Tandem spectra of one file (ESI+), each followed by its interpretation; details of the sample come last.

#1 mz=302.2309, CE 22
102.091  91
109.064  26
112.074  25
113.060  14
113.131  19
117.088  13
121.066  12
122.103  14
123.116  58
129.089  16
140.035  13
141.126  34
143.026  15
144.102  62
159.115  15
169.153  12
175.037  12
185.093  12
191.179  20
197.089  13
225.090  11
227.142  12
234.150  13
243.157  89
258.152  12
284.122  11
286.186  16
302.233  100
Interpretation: Losses from the precursor: C3H9N to 243.157. By mass alone: 123.116 C9H15+, 102.091 C5H12NO+. Retention time: 5.8 min.

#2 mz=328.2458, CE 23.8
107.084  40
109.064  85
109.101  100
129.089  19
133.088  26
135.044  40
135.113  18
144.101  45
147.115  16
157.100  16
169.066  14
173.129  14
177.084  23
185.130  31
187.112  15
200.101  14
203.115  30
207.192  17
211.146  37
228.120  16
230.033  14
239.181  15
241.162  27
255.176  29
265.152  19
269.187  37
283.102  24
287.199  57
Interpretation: By mass alone: 144.101 C7H14NO2+, 135.113 C5H15N2O2+. Retention time: 6.2 min.

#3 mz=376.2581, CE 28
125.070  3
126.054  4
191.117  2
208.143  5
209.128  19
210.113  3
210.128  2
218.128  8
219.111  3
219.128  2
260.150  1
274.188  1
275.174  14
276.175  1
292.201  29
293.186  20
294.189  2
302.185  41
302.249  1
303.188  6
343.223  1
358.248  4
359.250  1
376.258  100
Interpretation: Tentatively CC(C)(C)C(=O)Nc1cc(NC(=O)C(C)(C)C)cc(NC(=O)C(C)(C)C)c1 (C21H33N3O3, [M+H]+). Retention time: 5.9 min.
Structure candidates for C21H33N3O3 [M+H]+, most likely first: CC(C)(C)C(=O)Nc1cc(NC(=O)C(C)(C)C)cc(NC(=O)C(C)(C)C)c1, p=52%; other, p=48%

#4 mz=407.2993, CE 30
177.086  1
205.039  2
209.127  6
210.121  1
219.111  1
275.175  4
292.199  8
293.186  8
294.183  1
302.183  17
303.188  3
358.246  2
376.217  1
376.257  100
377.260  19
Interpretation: Tentative formulas, best first: C22H39N4O3+ 0.61. Top candidate: [M+H]+ of C22H38N4O3. Losses from the precursor: CH5N to 376.257. Retention time: 6.0 min.

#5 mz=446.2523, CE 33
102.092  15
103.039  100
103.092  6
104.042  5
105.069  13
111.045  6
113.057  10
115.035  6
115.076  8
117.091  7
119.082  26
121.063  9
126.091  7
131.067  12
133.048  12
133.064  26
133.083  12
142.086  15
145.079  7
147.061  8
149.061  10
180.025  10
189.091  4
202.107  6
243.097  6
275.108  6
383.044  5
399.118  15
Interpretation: By mass alone: 126.091 C7H12NO+, 105.069 C8H9+. Retention time: 5.5 min.

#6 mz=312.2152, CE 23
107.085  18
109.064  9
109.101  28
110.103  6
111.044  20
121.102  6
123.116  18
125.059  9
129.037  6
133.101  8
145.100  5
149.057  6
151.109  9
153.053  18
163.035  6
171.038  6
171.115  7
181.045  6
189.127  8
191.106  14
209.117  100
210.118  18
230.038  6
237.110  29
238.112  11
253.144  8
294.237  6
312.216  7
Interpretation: Peaks explained: 209.117 C12H17O3+, 153.053 C8H9O3+, 123.116 C9H15+, 111.044 C6H7O2+, 109.101 C8H13+, 107.085 C8H11+. Ion formula probably C17H30NO4+. Retention time: 5.6 min.

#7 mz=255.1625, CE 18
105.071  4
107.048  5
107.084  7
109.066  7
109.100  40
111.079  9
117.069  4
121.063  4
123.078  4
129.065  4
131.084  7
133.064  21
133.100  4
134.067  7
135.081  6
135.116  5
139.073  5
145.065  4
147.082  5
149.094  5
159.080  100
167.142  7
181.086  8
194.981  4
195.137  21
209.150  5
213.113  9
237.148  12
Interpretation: By mass alone: 109.100 C8H13+. Retention time: 5.3 min.

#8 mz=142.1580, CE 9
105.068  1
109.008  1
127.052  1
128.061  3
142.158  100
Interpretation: Ion formula probably C9H20N+. Retention time: 6.1 min.

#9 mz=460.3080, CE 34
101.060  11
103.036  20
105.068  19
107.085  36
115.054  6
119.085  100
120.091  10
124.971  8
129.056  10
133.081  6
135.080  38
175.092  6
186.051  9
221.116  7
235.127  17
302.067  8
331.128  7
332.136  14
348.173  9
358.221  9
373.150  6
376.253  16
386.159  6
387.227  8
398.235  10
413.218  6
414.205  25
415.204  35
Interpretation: By mass alone: 119.085 C9H11+, 115.054 C9H7+, 107.085 C8H11+, 101.060 C5H9O2+. Retention time: 6.0 min.

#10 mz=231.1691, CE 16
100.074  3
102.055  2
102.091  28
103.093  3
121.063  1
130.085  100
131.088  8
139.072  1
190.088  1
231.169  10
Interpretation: Ion formula probably C11H23N2O3+. Retention time: 5.3 min.

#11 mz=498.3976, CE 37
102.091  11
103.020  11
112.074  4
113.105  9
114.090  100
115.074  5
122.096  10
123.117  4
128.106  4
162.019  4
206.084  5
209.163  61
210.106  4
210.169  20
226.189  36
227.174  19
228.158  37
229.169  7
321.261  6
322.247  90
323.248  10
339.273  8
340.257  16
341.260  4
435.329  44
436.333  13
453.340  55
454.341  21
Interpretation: Losses from the precursor: C2H7N to 453.340. By mass alone: 122.096 C8H12N+, 114.090 C6H12NO+, 102.091 C5H12NO+. Retention time: 6.2 min.

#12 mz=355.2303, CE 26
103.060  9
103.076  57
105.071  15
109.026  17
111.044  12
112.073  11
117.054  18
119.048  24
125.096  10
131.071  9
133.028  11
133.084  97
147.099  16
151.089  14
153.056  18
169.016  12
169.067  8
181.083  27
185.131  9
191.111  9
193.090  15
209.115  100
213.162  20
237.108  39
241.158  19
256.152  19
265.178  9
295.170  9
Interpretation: By mass alone: 125.096 C8H13O+, 117.054 C5H9O3+, 111.044 C6H7O2+. Retention time: 5.7 min.

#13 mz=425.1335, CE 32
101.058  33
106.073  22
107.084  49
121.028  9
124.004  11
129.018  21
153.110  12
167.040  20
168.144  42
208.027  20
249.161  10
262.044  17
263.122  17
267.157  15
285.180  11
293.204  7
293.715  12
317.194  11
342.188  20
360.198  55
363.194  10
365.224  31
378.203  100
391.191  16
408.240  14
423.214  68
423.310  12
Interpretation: Composition C22H26KO6+; not identified further. Another ion of the same compound would help confirm this. Much of the strong signal is not assigned to this ion. Retention time: 5.5 min.

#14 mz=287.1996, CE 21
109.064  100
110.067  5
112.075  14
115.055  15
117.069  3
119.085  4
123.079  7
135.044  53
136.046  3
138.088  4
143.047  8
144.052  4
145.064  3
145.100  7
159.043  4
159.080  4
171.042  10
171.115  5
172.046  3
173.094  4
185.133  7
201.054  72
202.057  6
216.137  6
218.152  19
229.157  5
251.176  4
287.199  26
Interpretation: Fragments: 145.100 C11H13+, 135.044 C8H7O2+, 115.055 C9H7+, 109.064 C7H9O+. Ion formula probably C19H27O2+. Retention time: 6.4 min.
Structure candidates, most likely first: 11beta,17beta-dihydroxyandrost-4-ene-3-one, CC12CCC(=O)C=C1CCC1C2C(O)CC2(C)C(O)CCC12 as [M+H-H2O]+, p=12%; 4-Androstene-3,17-dione, CC12CCC3C(CCC4=CC(=O)CCC43C)C1CCC2=O as [M+H]+, p=6%; CCC12CCC3C4CCC(=O)C=C4CCC3C1CCC2=O as [M+H]+, p=5%; other, p=77%

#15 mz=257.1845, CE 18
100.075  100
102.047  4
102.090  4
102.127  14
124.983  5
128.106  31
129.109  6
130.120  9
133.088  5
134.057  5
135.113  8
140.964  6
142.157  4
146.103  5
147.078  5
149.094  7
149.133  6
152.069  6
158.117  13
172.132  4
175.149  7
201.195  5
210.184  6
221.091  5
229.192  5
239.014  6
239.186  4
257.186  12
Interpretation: Ion formula probably C13H25N2O3+. Retention time: 5.8 min.

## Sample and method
Sample origin: Homo sapiens
Mass spectrometer: Agilent 6550 QTOF
Method: RPLC positive mode
Material: follicular fluid
Clinical group: unexplained infertility
This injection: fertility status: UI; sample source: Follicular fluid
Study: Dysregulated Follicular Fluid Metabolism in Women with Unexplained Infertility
